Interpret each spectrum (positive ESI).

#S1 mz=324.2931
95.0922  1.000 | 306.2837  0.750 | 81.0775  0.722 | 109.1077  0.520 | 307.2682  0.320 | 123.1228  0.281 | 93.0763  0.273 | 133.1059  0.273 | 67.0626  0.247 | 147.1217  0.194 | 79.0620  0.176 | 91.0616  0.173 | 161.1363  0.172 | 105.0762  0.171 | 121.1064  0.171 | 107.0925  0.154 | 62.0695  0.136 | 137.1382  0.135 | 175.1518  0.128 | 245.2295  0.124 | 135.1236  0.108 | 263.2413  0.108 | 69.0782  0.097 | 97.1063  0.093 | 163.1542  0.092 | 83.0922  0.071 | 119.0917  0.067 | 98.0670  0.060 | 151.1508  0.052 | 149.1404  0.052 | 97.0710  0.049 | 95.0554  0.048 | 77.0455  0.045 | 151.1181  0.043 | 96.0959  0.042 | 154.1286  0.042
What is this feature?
Ion formula probably C20H38NO2+. A better scan would help confirm this. Some main peaks are unassigned, so the spectrum may be mixed. Observed at 7.3 min.

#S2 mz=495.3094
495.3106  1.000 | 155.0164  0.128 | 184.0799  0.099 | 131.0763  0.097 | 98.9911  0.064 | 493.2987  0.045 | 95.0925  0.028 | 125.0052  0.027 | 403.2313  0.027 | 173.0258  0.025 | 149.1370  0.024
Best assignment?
Ion formula probably C26H43N2O7+. A better scan would help confirm this. Observed at 7.3 min.

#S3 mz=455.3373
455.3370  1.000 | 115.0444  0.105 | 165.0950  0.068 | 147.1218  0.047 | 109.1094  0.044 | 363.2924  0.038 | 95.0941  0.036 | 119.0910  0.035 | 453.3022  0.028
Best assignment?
Ion formula probably C24H48NaO6+. A better scan would help confirm this. Observed at 7.3 min.

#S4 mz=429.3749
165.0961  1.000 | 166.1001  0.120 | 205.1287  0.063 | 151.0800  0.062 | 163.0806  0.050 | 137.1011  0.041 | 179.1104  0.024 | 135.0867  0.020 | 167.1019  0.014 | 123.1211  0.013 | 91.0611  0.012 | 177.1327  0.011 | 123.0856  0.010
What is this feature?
Ion formula probably C29H49O2+. A better scan would help confirm this. Some main peaks are unassigned, so the spectrum may be mixed. Observed at 7.4 min.

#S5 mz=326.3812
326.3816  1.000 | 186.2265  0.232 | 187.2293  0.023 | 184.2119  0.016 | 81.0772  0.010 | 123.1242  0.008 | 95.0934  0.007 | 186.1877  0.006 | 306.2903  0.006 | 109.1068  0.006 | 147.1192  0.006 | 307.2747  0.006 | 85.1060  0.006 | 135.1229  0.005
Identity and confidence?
Ion formula probably C22H48N+. A better scan would help confirm this. Observed at 7.4 min.

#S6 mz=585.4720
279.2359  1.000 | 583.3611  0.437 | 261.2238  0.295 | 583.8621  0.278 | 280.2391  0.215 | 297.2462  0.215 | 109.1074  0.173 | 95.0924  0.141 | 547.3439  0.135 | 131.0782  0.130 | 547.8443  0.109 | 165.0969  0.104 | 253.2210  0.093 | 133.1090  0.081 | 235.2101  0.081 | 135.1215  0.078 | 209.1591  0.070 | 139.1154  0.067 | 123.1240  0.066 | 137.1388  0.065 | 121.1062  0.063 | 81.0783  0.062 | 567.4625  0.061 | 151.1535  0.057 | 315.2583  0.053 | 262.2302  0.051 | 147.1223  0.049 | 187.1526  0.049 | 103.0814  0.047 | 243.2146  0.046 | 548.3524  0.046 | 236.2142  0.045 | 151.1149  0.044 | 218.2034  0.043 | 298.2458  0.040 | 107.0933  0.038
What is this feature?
Ion formula probably C34H65O7+. A better scan would help confirm this. Observed at 7.5 min.

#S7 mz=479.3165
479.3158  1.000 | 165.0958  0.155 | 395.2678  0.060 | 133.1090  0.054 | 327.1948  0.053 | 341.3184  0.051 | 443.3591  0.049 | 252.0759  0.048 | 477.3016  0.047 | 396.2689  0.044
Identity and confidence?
Ion formula probably C29H44NaO4+. A better scan would help confirm this. Observed at 7.6 min.

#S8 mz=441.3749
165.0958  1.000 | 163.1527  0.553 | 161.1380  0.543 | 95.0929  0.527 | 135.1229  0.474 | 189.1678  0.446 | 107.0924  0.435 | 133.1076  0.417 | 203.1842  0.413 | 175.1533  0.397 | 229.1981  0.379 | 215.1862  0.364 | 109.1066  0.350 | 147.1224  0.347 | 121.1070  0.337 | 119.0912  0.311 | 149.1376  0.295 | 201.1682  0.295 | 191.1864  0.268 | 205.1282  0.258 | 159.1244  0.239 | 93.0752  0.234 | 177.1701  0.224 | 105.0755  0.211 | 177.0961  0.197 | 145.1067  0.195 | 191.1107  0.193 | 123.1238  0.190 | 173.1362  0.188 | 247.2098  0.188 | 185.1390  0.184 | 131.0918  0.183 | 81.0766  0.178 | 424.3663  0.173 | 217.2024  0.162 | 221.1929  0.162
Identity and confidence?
Ion formula C30H49O2+; adduct and structure open. Some main peaks are unassigned, so the spectrum may be mixed. Observed at 7.6 min.

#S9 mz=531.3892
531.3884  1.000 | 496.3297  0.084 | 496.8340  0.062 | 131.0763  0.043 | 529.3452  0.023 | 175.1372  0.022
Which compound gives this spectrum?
Ion formula probably C27H56NaO8+. This ion alone may not settle the call. Observed at 7.7 min.

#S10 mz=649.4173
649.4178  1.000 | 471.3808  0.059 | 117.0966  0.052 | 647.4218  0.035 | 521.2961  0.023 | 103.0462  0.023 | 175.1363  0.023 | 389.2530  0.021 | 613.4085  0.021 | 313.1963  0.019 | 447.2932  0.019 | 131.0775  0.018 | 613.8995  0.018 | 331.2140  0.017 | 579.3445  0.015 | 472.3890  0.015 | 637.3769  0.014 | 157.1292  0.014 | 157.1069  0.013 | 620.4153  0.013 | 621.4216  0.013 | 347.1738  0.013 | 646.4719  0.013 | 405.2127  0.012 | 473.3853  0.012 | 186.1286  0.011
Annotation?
Mass differences fit CO to 621.4216, C6H8O6 to 473.3853. Observed at 7.7 min.

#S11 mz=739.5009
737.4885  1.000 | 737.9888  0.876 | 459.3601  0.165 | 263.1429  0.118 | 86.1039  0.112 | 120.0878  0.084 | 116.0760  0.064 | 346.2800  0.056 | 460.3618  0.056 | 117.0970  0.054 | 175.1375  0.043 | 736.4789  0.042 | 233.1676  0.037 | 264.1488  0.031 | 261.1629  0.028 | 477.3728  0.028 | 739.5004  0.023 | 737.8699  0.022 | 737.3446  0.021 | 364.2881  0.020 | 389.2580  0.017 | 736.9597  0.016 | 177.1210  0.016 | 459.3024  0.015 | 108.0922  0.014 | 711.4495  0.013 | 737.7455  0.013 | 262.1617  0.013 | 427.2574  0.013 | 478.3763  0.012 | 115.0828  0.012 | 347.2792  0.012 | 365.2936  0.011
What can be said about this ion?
Ion formula probably C42H67N4O7+. A better scan would help confirm this. Observed at 7.9 min.

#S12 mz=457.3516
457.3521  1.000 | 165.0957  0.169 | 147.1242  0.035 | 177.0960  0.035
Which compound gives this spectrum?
Ion formula probably C26H49O6+. A better scan would help confirm this. Observed at 8.0 min.

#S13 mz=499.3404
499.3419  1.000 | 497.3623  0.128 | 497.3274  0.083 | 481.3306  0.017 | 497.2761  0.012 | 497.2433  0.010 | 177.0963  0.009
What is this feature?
Likely formula C29H48O5 ([M+Na]+, ion C29H48NaO5+). Observed at 8.1 min.

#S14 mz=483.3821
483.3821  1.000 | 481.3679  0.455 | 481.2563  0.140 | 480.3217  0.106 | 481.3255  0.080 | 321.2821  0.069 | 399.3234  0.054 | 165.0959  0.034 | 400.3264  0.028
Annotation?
Ion formula probably C30H52NaO3+. A better scan would help confirm this. Observed at 8.1 min.

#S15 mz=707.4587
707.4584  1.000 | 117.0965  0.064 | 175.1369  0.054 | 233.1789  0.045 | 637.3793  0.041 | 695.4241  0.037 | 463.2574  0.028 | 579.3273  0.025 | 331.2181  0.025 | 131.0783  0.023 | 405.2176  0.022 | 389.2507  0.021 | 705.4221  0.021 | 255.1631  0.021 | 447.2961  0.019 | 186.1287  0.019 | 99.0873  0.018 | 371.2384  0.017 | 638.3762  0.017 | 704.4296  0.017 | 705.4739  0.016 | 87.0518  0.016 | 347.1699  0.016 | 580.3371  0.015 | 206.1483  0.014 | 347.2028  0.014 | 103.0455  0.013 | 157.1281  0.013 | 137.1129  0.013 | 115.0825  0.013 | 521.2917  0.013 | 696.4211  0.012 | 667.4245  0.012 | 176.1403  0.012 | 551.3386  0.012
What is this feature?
Ion formula probably C34H68NaO13+. A better scan would help confirm this. Observed at 8.2 min.

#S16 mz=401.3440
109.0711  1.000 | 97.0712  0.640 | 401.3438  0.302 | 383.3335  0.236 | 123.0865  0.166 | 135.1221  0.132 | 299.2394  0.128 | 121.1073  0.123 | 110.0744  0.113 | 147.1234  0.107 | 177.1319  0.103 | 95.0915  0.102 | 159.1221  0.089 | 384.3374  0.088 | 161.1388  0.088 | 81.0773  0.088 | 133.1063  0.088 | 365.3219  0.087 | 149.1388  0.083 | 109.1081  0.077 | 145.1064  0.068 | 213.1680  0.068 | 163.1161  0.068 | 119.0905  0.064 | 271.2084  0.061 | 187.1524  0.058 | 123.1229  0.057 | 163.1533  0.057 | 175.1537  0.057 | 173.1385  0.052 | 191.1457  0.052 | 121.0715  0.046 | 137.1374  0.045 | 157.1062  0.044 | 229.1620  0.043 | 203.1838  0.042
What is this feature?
Likely formula C27H44O2 ([M+H]+, ion C27H45O2+). Some main peaks are unassigned, so the spectrum may be mixed. Observed at 8.2 min.

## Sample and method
Source: Mus musculus
MS platform: impact
Time: day 3 post-infection
Infection phase: post
Treatment: Trypanosoma cruzi infection (CL+Luc)
Extract: 50% methanol
Health: Chagas disease (infected)
Method: LC-MS C18 positive ESI, maXis Impact
Material: feces
Latitude and longitude as deposited: 32.84 N, 117.26 W
